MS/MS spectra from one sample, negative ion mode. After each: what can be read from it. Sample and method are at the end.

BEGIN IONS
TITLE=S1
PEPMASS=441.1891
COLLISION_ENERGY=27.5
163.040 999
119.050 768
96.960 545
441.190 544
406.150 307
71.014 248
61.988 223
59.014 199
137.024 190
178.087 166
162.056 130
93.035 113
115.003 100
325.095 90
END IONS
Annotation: Fragments with one fitting formula: 115.003 C4H3O4-, 93.035 C6H5O-, 71.014 C3H3O2-, 59.014 C2H3O2-. Candidate ion formulas, none certain: C21H33N2O4S2- 0.22. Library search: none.

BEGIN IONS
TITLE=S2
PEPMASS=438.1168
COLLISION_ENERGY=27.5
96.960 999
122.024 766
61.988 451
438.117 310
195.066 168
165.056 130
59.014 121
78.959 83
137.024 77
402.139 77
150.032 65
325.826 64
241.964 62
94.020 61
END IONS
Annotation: Candidate ion formulas, none certain: C19H24N3O5S2- 0.80. If C19H24N3O5S2-: assigned ions: 195.066 C10H11O4-, 165.056 C9H9O3-, 137.024 C7H5O3-, 122.024 C6H4NO2-, 96.960 HO4S-, 59.014 C2H3O2-. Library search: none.

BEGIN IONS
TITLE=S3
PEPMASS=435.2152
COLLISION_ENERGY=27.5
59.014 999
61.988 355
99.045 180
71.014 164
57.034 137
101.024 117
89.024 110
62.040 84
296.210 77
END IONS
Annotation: Fragments with one fitting formula: 101.024 C4H5O3-, 99.045 C5H7O2-, 89.024 C3H5O3-, 71.014 C3H3O2-, 59.014 C2H3O2-, 57.034 C3H5O-. Candidate ion formulas, none certain: C22H31N2O7- 0.11. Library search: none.

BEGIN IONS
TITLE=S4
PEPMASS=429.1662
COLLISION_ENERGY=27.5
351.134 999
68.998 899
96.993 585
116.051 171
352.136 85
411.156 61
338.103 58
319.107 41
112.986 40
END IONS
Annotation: Tentative composition C22H25N2O7-. Confidence 0.61.
Peaks: 68.998: C3HO2-; 96.993: C4HO3-; 116.051: C8H6N-; 338.103: C19H16NO5- loss of C3H9NO2; 351.134: C20H19N2O4- loss of C2H6O3; 411.156: C22H23N2O6- loss of H2O

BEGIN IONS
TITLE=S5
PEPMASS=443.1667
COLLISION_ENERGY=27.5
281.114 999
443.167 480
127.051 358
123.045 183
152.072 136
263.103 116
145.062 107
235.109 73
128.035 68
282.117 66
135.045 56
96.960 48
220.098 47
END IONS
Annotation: Likely formula C19H28N2O10 ([M-H]-, ion C19H27N2O10-). Confidence 0.87.
Peaks: 123.045: C7H7O2-; 127.051: C5H7N2O2-; 128.035: C5H6NO3-; 135.045: C8H7O2-; 145.062: C5H9N2O3-; 152.072: C8H10NO2-; 220.098: C12H14NO3-; 235.109: C12H15N2O3-; 263.103: C13H15N2O4-; 281.114: C13H17N2O5-; 443.167: C19H27N2O10- precursor

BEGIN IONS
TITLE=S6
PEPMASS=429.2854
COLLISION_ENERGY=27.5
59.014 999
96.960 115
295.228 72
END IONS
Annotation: Candidate ion formulas, none certain: C23H41O7- 0.79. If C23H41O7-: peaks explained: 295.228 C18H31O3-, 59.014 C2H3O2-. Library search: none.

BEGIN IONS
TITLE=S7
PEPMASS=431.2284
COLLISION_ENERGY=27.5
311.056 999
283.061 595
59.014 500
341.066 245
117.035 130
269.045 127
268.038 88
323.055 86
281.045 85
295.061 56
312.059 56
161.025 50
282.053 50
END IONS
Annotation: Tentative composition C21H35O9-. Much of the strong signal is not assigned to this ion.

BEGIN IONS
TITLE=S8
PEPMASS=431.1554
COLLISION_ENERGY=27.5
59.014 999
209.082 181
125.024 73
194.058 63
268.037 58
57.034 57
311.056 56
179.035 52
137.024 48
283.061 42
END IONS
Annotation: [M+CH3COO]- of C17H24O9; probably Syringin, COc1cc(C=CCO)cc(OC)c1OC1OC(CO)C(O)C(O)C1O or a near isomer. Likely class: Organooxygen compounds. Confidence 0.70.
Ranked candidates for C17H24O9 [M+CH3COO]-: Syringin, COc1cc(C=CCO)cc(OC)c1OC1OC(CO)C(O)C(O)C1O (0.70); COc1ccc(C=CCO)c(OC)c1OC1OC(CO)C(O)C(O)C1O (0.05); COc1cc(C=CCO)c(OC)c(OC2OC(CO)C(O)C(O)C2O)c1 (0.04); something else (0.21)
Peaks: 57.034: C3H5O-; 59.014: C2H3O2-; 125.024: C6H5O3-; 137.024: C7H5O3-; 179.035: C9H7O4-; 209.082: C11H13O4-; 283.061: C16H11O5-

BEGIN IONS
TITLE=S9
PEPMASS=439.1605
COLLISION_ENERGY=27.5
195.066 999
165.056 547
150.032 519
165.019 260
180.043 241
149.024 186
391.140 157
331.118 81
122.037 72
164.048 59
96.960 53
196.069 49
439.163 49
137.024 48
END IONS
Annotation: Tentatively COc1cc(C(O)C(CO)Oc2c(OC)cc(C(O)C(O)CO)cc2OC)ccc1O (C21H28O10, [M-H]-). Confidence 0.64.
Ranked candidates for C21H28O10 [M-H]-: COc1cc(C(O)C(CO)Oc2c(OC)cc(C(O)C(O)CO)cc2OC)ccc1O (0.64); something else (0.36)
Peaks: 137.024: C7H5O3-; 149.024: C8H5O3-; 150.032: C8H6O3-•; 165.019: C8H5O4-; 165.056: C9H9O3-; 180.043: C9H8O4-•; 195.066: C10H11O4-; 331.118: C18H19O6-; 391.140: C20H23O8- loss of CH4O2; 439.163: C21H27O10- precursor

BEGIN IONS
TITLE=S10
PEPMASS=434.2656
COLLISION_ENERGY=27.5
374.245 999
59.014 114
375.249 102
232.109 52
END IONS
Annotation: Likely formula C21H33N3O3 ([M+CH3COO]-, ion C23H36N3O5-). Likely class: Benzene and substituted derivatives. Confidence 0.78.
Ranked candidates for C21H33N3O3 [M+CH3COO]-: CC(C)(C)C(=O)Nc1cc(NC(=O)C(C)(C)C)cc(NC(=O)C(C)(C)C)c1 (0.49); N-[3,5-bis(3-methylbutanoylamino)phenyl]-3-methylbutanamide, CC(C)CC(=O)Nc1cc(NC(=O)CC(C)C)cc(NC(=O)CC(C)C)c1 (0.04); something else (0.47)
Peaks: 59.014: C2H3O2-; 232.109: C12H14N3O2-; 374.245: C21H32N3O3- loss of C2H4O2

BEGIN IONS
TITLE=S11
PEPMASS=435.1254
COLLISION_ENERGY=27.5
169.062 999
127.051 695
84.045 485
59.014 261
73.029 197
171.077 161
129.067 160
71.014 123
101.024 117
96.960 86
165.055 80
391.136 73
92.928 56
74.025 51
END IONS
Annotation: Candidate ion formulas, none certain: C16H23N2O12- 0.88. If right, neutral C16H24N2O12, [M-H]-. If C16H23N2O12-: main product ions: 391.136 C15H23N2O10-, 171.077 C7H11N2O3-, 169.062 C7H9N2O3-, 165.055 C9H9O3-, 129.067 C5H9N2O2-, 127.051 C5H7N2O2-, 101.024 C4H5O3-, 84.045 C4H6NO-, 74.025 C2H4NO2-, 73.029 C3H5O2-, 71.014 C3H3O2-, 59.014 C2H3O2-. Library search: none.

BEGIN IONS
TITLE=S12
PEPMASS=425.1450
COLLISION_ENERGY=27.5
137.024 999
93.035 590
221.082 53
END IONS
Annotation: Likely formula C20H26O10 ([M-H]-, ion C20H25O10-). Confidence 0.85.
Peaks: 93.035: C6H5O-; 137.024: C7H5O3-; 221.082: C12H13O4-

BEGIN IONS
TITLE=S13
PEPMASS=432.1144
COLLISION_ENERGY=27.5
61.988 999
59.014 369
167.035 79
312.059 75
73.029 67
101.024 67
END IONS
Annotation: Fragments with one fitting formula: 101.024 C4H5O3-, 73.029 C3H5O2-, 59.014 C2H3O2-. Formula: undetermined. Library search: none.

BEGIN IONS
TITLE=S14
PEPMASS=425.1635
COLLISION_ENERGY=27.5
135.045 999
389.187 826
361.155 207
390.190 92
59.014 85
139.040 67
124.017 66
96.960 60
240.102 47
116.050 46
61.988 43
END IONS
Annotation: Tentative composition C24H26ClN2O3-. Confidence 0.67.
Peaks: 59.014: C2H3O2-; 116.050: C8H6N-; 124.017: C3H7ClNO2-; 135.045: C8H7O2-; 139.040: C7H7O3-; 361.155: C22H21N2O3- loss of C2H5Cl; 389.187: C24H25N2O3- loss of HCl

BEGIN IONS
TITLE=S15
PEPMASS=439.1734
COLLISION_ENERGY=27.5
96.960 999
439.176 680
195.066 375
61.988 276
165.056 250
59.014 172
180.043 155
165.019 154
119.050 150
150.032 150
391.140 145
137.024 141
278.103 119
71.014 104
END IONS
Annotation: Candidate ion formulas, none certain: C21H31N2O4S2- 0.55. If C21H31N2O4S2-: fragment formulas: 195.066 C10H11O4-, 165.056 C9H9O3-, 165.019 C8H5O4-, 137.024 C7H5O3-, 119.050 C8H7O-, 96.960 HO4S-, 71.014 C3H3O2-, 59.014 C2H3O2-. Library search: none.

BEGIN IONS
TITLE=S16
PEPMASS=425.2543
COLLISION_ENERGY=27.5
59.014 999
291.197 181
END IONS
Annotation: Tentative composition C23H37O7-. Confidence 0.83.
Peaks: 59.014: C2H3O2-; 291.197: C18H27O3-

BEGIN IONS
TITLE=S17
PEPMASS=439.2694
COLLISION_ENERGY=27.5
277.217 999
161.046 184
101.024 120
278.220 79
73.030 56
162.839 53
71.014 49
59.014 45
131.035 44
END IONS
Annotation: Likely formula C24H40O7 ([M-H]-, ion C24H39O7-). Confidence 0.89.
Peaks: 59.014: C2H3O2-; 71.014: C3H3O2-; 73.030: C3H5O2-; 101.024: C4H5O3-; 131.035: C5H7O4-; 161.046: C6H9O5-; 277.217: C18H29O2-

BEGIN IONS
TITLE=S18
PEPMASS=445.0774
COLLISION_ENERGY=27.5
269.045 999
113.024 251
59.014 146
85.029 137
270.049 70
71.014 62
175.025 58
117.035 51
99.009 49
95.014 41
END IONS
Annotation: [M-H]- of C21H18O11; probably apigenin-7-O-glucuronide, O=C(O)C1OC(Oc2cc(O)c3c(=O)cc(-c4ccc(O)cc4)oc3c2)C(O)C(O)C1O or a near isomer. Likely class: Flavonoids. Confidence 0.82.
Ranked candidates for C21H18O11 [M-H]-: 5,7,2'-Trihydroxyflavone 7-glucuronide, O=C(O)C1OC(Oc2cc(O)c3c(=O)cc(-c4ccccc4O)oc3c2)C(O)C(O)C1O (0.20); apigenin-7-O-glucuronide, O=C(O)C1OC(Oc2cc(O)c3c(=O)cc(-c4ccc(O)cc4)oc3c2)C(O)C(O)C1O (0.13); O=C(O)C1OC(Oc2cc(O)c3c(=O)c(-c4ccc(O)cc4)coc3c2)C(O)C(O)C1O (0.03); something else (0.64)
Peaks: 59.014: C2H3O2-; 71.014: C3H3O2-; 85.029: C4H5O2-; 95.014: C5H3O2-; 99.009: C4H3O3-; 113.024: C5H5O3-; 117.035: C8H5O-; 175.025: C6H7O6-; 269.045: C15H9O5-

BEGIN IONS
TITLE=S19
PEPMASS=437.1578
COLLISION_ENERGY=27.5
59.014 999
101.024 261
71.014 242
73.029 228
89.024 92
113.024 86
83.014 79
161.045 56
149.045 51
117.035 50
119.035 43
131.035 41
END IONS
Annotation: Fragments with one fitting formula: 113.024 C5H5O3-, 101.024 C4H5O3-, 89.024 C3H5O3-, 83.014 C4H3O2-, 73.029 C3H5O2-, 71.014 C3H3O2-, 59.014 C2H3O2-. Formula: undetermined. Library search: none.

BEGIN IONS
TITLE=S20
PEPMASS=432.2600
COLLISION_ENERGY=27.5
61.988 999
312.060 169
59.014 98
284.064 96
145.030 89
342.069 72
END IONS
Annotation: Candidate ion formulas, none certain: C21H38NO8- 0.75. If C21H38NO8-: peaks explained: 145.030 C9H5O2-, 59.014 C2H3O2-. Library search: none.

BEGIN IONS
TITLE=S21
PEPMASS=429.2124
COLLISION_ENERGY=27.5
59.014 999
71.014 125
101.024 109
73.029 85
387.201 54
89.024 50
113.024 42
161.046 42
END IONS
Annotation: Likely formula C21H34O9 ([M-H]-, ion C21H33O9-). Confidence 0.73.
Peaks: 59.014: C2H3O2-; 71.014: C3H3O2-; 73.029: C3H5O2-; 89.024: C3H5O3-; 101.024: C4H5O3-; 113.024: C5H5O3-; 161.046: C6H9O5-

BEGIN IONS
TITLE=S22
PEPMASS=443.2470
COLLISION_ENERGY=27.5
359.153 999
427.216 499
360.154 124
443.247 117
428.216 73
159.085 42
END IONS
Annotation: Candidate ion formulas, none certain: C23H39O6S- 0.84. If right, neutral C23H40O6S, [M-H]-. If C23H39O6S-: fragments: 427.216 C22H35O6S-, 359.153 C17H27O6S-, 159.085 C8H15OS-. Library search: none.

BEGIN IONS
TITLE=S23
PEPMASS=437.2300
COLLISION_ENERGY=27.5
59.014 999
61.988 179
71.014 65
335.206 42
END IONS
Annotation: Fragments with one fitting formula: 71.014 C3H3O2-, 59.014 C2H3O2-. Formula: undetermined. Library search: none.

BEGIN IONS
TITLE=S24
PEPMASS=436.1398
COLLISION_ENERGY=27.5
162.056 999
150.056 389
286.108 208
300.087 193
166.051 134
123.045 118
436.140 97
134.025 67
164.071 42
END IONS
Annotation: Tentative composition C24H22NO7-. Confidence 0.74.
Peaks: 123.045: C7H7O2-; 134.025: C7H4NO2-; 150.056: C8H8NO2-; 162.056: C9H8NO2-; 164.071: C9H10NO2-; 166.051: C8H8NO3-; 286.108: C16H16NO4-; 300.087: C16H14NO5-; 436.140: C24H22NO7- precursor

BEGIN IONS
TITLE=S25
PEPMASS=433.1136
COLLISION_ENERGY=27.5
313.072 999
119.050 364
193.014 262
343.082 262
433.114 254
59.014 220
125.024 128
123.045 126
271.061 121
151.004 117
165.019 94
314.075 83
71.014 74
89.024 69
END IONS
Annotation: [M-H]- of C21H22O10; probably 8-C-Glucosylnaringenin, O=C1CC(c2ccc(O)cc2)Oc2c1c(O)cc(O)c2C1OC(CO)C(O)C(O)C1O or a near isomer. Likely class: Flavonoids. Confidence 0.85.
Ranked candidates for C21H22O10 [M-H]-: Hemiphloin, O=C1CC(c2ccc(O)cc2)Oc2cc(O)c(C3OC(CO)C(O)C(O)C3O)c(O)c21 (0.17); 8-C-Glucosylnaringenin, O=C1CC(c2ccc(O)cc2)Oc2c1c(O)cc(O)c2C1OC(CO)C(O)C(O)C1O (0.13); something else (0.70)
Peaks: 59.014: C2H3O2-; 71.014: C3H3O2-; 89.024: C3H5O3-; 119.050: C8H7O-; 123.045: C7H7O2-; 125.024: C6H5O3-; 165.019: C8H5O4-; 193.014: C9H5O5-; 271.061: C15H11O5-; 313.072: C17H13O6-; 343.082: C18H15O7- loss of C3H6O3; 433.114: C21H21O10- precursor

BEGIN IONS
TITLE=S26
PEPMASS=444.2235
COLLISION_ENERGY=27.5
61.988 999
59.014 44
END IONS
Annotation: Candidate ion formulas, none certain: C21H34NO9- 0.67. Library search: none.

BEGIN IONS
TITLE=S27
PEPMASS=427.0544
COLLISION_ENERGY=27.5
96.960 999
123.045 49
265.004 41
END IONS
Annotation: Likely formula C14H20O13S ([M-H]-, ion C14H19O13S-). Confidence 0.85.
Peaks: 96.960: HO4S-; 123.045: C7H7O2-; 265.004: C8H9O8S-

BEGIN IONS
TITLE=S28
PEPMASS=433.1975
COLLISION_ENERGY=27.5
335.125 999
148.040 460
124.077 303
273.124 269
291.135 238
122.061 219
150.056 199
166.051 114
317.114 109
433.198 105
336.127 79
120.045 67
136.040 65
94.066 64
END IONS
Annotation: Likely formula C22H30N2O7 ([M-H]-, ion C22H29N2O7-). Confidence 0.77.
Peaks: 94.066: C6H8N-; 120.045: C7H6NO-; 122.061: C7H8NO-; 124.077: C7H10NO-; 136.040: C7H6NO2-; 148.040: C8H6NO2-; 150.056: C8H8NO2-; 166.051: C8H8NO3-; 273.124: C15H17N2O3-; 291.135: C15H19N2O4-; 317.114: C16H17N2O5-; 335.125: C16H19N2O6- loss of C6H10O; 433.198: C22H29N2O7- precursor

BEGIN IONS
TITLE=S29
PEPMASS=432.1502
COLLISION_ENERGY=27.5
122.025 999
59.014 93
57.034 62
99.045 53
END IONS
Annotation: Fragments with one fitting formula: 99.045 C5H7O2-, 59.014 C2H3O2-, 57.034 C3H5O-. Formula: undetermined. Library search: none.

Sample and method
Study organism: Erythrina variegata
Mass spectrometer: Q Exactive
Title: Reference metabolome of Erythrina variegata, several tissues, redundant spectra removed
